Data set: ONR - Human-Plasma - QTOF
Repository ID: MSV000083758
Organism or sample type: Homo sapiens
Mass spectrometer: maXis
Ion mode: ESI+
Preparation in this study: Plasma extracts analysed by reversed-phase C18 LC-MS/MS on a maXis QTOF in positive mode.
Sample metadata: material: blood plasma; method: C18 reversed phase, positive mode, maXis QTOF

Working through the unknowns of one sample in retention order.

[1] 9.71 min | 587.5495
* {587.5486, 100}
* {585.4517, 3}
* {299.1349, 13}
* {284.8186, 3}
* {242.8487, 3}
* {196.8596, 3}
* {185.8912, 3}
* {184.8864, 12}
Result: Tentative composition C36H72N2NaO2+. Another ion of the same compound would help confirm this.

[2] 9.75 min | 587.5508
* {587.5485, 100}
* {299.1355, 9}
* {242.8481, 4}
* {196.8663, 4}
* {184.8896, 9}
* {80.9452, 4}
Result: Tentative composition C36H72N2NaO2+. Another ion of the same compound would help confirm this.

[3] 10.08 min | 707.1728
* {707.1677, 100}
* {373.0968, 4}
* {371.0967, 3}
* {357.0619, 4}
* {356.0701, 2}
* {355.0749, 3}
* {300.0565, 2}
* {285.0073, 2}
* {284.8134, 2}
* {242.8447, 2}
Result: Reads as siloxane background ion. A better scan would help confirm this. Estimated probability 0.85.
